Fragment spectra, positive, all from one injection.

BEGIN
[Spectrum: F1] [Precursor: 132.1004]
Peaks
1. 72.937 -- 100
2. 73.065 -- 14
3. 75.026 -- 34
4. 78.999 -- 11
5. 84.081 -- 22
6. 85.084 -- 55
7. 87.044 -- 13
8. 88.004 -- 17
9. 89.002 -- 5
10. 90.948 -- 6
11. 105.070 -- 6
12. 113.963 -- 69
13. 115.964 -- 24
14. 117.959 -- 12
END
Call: Fragments with one fitting formula: 87.044 C4H7O2+, 84.081 C5H10N+, 73.065 C4H9O+. Often a marker: 84.081 (lysine or pipecolate immonium); isomers are possible. Retention 5.4 min.

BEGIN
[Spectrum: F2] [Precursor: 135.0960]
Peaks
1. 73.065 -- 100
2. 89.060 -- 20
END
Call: Unassigned. Retention 5.2 min.

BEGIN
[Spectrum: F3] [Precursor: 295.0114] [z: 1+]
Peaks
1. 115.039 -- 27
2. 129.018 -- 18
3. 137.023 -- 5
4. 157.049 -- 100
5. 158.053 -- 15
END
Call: Candidate ion formulas, none certain: C9H11O9S+ (score 0.75, explains 64%). Top candidate: [M+H]+ of C9H10O9S. If C9H11O9S+: fragment formulas: 157.049 C7H9O4+, 137.023 C7H5O3+, 129.018 C5H5O4+, 115.039 C5H7O3+. Retention 5.0 min.

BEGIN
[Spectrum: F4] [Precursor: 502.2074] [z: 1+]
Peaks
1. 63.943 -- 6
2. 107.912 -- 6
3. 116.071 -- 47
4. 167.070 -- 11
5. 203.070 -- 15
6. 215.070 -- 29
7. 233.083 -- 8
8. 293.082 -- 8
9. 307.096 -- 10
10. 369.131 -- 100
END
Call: Candidate ion formulas, none certain: C21H37NNaO9S+ (score 0.09, explains 89%). Fragments with one fitting formula: 167.070 C9H11O3+, 116.071 C5H10NO2+. Retention 5.1 min.

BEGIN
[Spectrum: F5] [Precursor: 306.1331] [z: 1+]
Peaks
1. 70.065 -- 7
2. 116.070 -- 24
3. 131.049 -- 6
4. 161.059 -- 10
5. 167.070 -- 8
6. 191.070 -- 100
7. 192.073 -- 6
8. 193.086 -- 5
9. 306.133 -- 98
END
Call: [M+H]+ of C16H19NO5; best candidate, uncertain: nesocodin (oxo-form), COC1=CC(=CC=CN2CCCC2C(=O)O)C=C(OC)C1=O. Class: Carboxylic acids and derivatives. Retention 5.1 min.
Fragment ions: 306.133: precursor; 193.086: C11H13O3+; 191.070: C11H11O3+; 167.070: C9H11O3+; 161.059: C10H9O2+; 131.049: C9H7O+; 116.070: C5H10NO2+; 70.065: C4H8N+
Chance of each structure for C16H19NO5 [M+H]+: nesocodin (oxo-form), COC1=CC(=CC=CN2CCCC2C(=O)O)C=C(OC)C1=O 65%; not listed 35%

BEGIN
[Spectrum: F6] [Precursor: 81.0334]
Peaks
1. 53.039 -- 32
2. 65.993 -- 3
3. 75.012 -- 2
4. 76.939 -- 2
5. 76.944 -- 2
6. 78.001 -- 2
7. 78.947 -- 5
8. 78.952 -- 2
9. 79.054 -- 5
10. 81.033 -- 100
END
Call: Tentative composition C5H5O+. Retention 5.3 min.
Fragment ions: 81.033: precursor; 53.039: C4H5+ (loss of CO)

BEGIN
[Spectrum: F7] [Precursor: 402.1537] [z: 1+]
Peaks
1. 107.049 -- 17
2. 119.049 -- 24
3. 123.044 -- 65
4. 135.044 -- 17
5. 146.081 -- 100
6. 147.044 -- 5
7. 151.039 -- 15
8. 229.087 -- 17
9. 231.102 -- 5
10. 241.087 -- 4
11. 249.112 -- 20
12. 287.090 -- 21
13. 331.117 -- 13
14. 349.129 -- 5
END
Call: Fragments with one fitting formula: 146.081 C6H12NO3+, 123.044 C7H7O2+, 107.049 C7H7O+. Retention 5.3 min.

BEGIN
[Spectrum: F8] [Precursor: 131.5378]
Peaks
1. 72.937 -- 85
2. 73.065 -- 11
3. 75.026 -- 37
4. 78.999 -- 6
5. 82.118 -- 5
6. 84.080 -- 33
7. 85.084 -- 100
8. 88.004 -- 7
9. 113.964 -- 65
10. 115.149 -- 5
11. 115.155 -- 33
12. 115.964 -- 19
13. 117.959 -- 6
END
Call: Not annotated. Retention 4.9 min.

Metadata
The study covers: Aspergillaceae sp., Meruliaceae sp.
Mass spectrometer: Q Exactive Plus
Preparation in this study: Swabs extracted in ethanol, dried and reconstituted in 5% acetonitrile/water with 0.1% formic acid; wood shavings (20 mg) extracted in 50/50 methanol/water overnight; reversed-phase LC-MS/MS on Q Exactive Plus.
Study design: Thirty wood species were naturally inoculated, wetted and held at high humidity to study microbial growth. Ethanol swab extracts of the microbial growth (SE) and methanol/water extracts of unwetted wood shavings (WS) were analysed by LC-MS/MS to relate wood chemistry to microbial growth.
Material: unwetted wood shavings
Extract: 50/50 methanol/water
Data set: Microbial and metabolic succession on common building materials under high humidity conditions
